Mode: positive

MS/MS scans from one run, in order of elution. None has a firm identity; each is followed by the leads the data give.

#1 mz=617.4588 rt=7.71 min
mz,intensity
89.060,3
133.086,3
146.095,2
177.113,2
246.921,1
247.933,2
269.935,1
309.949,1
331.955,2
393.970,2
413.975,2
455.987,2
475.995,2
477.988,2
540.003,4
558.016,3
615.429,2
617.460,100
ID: Composition C32H66NaO9+; not identified further. This ion alone may not settle the call.

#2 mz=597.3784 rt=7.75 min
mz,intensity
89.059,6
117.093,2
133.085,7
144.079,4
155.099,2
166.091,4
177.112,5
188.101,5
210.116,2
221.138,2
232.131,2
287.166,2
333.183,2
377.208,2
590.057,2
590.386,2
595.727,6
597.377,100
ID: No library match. No confident formula. Small ions: 89.059 C4H9O2+. Often a marker: 89.059 (polyethylene glycol unit); isomers are possible.

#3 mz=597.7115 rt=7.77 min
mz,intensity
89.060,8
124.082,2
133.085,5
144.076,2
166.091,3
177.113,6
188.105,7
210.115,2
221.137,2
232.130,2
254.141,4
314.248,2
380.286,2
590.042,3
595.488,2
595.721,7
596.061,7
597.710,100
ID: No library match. No confident formula. Small ions: 144.076 C5H10N3O2+, 89.060 C4H9O2+. Often a marker: 89.060 (polyethylene glycol unit); isomers are possible.
